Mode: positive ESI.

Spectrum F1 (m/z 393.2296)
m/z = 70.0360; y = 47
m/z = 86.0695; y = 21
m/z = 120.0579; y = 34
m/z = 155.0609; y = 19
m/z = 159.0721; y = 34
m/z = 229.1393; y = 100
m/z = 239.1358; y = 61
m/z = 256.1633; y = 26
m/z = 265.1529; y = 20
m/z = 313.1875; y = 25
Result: Low-mass fragments fit 155.0609 C10H7N2+. RT = 3.1 min

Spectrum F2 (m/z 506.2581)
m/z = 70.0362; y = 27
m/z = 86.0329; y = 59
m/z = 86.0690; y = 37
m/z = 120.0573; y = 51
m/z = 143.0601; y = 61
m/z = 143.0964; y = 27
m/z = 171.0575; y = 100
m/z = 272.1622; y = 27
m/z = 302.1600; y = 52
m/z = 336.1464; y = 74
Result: Low-mass fragments fit 143.0601 C9H7N2+. RT = 2.9 min

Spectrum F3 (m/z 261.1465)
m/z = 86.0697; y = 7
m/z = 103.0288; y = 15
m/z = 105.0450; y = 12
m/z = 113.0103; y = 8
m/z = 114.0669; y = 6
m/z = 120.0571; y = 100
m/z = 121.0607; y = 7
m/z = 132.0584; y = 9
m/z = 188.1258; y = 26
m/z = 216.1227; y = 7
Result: Unassigned. RT = 3.4 min

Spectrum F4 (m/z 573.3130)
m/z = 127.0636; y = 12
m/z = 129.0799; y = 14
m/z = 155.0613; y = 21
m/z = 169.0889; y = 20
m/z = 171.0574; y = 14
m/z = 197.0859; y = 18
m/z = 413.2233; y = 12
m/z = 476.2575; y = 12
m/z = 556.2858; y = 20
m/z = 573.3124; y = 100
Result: Mass differences fit NH3 to 556.2858. RT = 2.6 min

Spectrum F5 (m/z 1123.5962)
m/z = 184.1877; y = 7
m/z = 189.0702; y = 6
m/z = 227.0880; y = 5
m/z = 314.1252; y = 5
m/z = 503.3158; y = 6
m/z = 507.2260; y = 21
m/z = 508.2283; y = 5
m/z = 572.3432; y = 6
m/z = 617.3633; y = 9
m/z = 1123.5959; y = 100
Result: No annotation. RT = 3.7 min

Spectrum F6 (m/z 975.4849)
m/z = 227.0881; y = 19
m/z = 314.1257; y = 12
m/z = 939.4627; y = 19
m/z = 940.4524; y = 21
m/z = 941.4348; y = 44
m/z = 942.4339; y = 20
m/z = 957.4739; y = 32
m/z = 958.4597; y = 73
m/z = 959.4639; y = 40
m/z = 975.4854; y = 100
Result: Mass differences fit H2O to 957.4739, 2 H2O to 939.4627. RT = 3.4 min

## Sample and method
Study organism: Skin microbe isolates
MS platform: impact HD
Run details: medium: TSB; extract: SPE HLB, 100% MeOH elution; setting: human skin isolate; material: culture extract of skin isolate
Data set: Human Skin Microbiome Isolates
